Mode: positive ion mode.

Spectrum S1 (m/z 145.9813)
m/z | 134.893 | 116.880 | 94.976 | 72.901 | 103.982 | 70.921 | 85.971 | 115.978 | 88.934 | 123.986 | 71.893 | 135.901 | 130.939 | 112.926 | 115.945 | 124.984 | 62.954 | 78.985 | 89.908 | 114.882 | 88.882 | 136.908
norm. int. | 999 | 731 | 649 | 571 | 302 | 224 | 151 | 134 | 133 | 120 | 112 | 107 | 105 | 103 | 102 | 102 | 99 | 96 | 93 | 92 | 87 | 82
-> Reads as inorganic or metal-containing ion. Confidence 0.80. RT = 1 s

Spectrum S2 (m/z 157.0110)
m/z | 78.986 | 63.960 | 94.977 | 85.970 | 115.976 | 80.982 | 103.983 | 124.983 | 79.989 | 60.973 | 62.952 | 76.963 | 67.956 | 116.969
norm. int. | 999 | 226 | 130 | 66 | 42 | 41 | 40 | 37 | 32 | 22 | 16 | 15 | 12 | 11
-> Reads as inorganic or metal-containing ion. Confidence 0.80. RT = 55 s

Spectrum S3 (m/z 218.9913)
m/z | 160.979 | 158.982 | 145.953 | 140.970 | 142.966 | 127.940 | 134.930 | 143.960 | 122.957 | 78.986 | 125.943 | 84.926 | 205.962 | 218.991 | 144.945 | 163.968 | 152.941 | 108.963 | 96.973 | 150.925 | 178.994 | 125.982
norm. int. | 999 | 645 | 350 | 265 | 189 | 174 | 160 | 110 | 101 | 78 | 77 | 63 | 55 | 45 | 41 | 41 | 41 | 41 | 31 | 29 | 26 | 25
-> Reads as inorganic or metal-containing ion. Confidence 0.80. RT = 56 s

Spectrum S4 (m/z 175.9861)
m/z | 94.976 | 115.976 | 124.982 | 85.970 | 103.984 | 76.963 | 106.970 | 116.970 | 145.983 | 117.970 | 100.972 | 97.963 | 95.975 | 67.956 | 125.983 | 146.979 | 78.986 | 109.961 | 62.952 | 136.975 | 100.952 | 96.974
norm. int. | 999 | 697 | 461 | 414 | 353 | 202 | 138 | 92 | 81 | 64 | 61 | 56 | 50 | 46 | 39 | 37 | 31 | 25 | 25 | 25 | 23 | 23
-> Reads as inorganic or metal-containing ion. Confidence 0.80. RT = 59 s

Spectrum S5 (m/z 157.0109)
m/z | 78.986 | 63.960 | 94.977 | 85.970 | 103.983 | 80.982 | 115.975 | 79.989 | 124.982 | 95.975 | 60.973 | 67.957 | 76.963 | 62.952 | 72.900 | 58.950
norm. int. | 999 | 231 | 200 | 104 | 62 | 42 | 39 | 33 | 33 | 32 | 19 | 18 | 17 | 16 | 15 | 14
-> Reads as inorganic or metal-containing ion. Confidence 0.80. RT = 109 s

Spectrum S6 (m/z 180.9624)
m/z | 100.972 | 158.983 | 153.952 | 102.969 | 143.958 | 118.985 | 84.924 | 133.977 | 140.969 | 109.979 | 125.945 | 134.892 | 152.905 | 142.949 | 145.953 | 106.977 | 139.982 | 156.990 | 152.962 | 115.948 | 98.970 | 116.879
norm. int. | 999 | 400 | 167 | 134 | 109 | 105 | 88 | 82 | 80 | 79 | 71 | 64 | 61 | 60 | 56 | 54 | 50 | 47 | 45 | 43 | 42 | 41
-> Reads as inorganic or metal-containing ion. Confidence 0.80. RT = 123 s

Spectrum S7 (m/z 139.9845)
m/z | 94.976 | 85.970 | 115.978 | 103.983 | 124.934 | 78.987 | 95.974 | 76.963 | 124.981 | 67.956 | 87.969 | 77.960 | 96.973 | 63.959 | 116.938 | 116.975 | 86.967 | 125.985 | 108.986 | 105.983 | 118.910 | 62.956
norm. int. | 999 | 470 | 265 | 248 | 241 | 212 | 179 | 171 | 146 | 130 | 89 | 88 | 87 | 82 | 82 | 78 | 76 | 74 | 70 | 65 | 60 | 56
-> Reads as inorganic or metal-containing ion. Confidence 0.80. RT = 130 s

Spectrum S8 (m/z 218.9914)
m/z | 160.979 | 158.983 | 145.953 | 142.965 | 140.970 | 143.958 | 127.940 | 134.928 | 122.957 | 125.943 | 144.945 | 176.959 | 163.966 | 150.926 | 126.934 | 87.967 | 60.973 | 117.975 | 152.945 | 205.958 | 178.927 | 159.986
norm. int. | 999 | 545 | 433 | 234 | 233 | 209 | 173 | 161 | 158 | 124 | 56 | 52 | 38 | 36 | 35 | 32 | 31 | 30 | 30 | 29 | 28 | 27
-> Reads as inorganic or metal-containing ion. Confidence 0.80. RT = 148 s

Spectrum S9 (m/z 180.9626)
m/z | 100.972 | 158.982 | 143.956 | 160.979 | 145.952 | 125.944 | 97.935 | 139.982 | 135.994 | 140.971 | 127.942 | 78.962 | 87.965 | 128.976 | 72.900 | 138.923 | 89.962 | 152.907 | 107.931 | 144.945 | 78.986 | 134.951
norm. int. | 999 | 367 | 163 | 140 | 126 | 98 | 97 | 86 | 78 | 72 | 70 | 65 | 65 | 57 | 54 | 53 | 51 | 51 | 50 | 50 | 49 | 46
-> Reads as inorganic or metal-containing ion. Confidence 0.80. RT = 160 s

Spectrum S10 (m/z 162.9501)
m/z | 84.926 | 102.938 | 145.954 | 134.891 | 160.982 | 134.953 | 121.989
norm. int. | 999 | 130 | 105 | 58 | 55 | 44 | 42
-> Reads as inorganic or metal-containing ion. Confidence 0.80. RT = 189 s

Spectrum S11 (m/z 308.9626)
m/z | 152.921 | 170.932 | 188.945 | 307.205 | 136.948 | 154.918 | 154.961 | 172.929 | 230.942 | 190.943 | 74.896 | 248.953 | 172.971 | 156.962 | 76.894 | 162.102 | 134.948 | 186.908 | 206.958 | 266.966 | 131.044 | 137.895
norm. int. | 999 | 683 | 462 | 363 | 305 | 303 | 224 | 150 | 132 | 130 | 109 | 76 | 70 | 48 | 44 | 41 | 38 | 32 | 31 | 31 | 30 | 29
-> Reads as inorganic or metal-containing ion. Confidence 0.80. RT = 201 s

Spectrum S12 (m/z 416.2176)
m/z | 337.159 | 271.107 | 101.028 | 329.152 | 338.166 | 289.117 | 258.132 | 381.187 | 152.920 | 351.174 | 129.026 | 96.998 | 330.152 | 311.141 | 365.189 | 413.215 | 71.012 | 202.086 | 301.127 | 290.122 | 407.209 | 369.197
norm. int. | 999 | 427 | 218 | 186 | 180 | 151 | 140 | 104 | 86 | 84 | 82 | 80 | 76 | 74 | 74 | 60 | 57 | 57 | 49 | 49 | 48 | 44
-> Precursor loses C6H6 to 338.166. RT = 207 s

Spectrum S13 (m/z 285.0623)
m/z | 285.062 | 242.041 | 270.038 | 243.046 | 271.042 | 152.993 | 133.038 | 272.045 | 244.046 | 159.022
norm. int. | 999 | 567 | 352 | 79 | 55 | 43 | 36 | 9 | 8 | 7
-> Candidate ion formulas, none certain: C11H8F3N4O2+ (85% of fragment height). RT = 211 s

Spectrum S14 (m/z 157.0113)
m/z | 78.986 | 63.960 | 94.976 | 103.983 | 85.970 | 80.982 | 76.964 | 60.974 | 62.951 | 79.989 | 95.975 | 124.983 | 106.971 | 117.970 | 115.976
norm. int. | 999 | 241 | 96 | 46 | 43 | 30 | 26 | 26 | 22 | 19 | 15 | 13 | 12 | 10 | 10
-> Reads as inorganic or metal-containing ion. Confidence 0.80. RT = 240 s

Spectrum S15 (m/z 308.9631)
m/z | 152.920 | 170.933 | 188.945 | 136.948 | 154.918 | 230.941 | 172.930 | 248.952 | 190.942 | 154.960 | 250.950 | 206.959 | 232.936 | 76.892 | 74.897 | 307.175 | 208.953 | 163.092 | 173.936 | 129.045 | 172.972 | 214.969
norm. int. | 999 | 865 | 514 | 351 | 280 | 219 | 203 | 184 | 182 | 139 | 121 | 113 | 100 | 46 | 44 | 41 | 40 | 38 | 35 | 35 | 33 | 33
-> Reads as inorganic or metal-containing ion. Confidence 0.80. RT = 280 s

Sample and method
Organism: Rivulariaceae (cyanobacteria)
MS platform: maXis
Preparation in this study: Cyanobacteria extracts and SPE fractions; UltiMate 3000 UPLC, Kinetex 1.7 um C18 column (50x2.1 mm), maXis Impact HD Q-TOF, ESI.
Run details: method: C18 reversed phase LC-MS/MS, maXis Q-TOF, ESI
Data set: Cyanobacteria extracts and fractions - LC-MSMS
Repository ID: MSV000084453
